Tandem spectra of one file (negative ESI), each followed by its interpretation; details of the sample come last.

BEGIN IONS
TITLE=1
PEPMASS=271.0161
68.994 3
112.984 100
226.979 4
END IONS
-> Likely inorganic or metal-containing ion. tR 34.0 min. Collision energy 21.5.

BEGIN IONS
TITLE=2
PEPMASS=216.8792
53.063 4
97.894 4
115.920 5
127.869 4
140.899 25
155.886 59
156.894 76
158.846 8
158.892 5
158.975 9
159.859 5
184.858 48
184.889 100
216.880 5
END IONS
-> Likely inorganic or metal-containing ion. tR 34.1 min. Collision energy 21.5.

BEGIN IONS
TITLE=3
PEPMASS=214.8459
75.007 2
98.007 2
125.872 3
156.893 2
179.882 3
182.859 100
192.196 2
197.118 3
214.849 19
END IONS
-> Likely inorganic or metal-containing ion. A better scan would help confirm this. The spectrum may be mixed. tR 34.1 min. Collision energy 21.5.

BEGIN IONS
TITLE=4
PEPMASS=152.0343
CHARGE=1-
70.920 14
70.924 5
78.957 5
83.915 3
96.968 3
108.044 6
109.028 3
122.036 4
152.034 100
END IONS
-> Mass differences fit HNCO to 109.028, CO2 to 108.044. tR 34.1 min. Collision energy 21.5.

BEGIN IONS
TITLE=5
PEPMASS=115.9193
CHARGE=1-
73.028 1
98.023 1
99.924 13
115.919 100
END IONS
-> Likely inorganic or metal-containing ion. tR 34.0 min. Collision energy 21.5.

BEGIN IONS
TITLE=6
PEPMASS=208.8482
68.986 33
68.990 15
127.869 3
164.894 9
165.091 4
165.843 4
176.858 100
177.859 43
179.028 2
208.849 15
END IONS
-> Likely inorganic or metal-containing ion. tR 34.1 min. Collision energy 21.5.

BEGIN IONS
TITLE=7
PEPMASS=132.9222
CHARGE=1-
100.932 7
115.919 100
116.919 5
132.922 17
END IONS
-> Likely inorganic or metal-containing ion. A better scan would help confirm this. tR 34.1 min. Collision energy 21.5.

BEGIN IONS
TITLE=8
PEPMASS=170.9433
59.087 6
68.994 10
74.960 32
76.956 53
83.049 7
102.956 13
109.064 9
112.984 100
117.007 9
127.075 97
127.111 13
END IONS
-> Likely inorganic or metal-containing ion. The spectrum may be mixed. tR 34.0 min. Collision energy 21.5.

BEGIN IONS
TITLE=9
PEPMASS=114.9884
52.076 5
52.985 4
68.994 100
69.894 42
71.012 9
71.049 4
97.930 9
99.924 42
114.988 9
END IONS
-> Likely inorganic or metal-containing ion. The spectrum may be mixed. tR 34.1 min. Collision energy 21.5.

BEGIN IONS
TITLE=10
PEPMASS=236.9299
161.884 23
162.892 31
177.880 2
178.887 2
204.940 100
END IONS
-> Likely inorganic or metal-containing ion. tR 34.1 min. Collision energy 21.5.

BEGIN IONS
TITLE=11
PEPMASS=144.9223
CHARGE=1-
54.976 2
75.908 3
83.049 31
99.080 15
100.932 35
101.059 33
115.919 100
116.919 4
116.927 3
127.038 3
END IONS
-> Likely inorganic or metal-containing ion. tR 34.1 min. Collision energy 21.5.

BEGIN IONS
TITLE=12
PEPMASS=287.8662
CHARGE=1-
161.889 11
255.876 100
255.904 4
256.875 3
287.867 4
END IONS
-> Likely inorganic or metal-containing ion. A better scan would help confirm this. tR 34.1 min. Collision energy 21.5.

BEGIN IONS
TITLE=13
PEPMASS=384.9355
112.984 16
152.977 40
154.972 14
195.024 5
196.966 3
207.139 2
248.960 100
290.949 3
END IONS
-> Likely inorganic or metal-containing ion. tR 34.1 min. Collision energy 21.5.

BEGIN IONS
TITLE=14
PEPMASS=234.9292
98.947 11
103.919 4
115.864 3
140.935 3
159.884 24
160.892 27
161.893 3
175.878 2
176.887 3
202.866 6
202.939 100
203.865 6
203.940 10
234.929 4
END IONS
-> Likely inorganic or metal-containing ion. tR 34.1 min. Collision energy 21.5.

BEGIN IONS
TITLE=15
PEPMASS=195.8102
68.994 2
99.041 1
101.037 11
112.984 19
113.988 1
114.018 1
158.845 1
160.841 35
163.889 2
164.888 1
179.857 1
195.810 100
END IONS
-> Likely inorganic or metal-containing ion. tR 34.1 min. Collision energy 21.5.

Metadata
Species: Solanum lycopersicum
MS platform: Thermo Q Exactive Plus Orbitrap
Material: roots
Extract: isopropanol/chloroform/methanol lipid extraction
Treatment: control (no waterlogging)
Method: C30 reversed phase, negative mode
Strain: Moneymaker
This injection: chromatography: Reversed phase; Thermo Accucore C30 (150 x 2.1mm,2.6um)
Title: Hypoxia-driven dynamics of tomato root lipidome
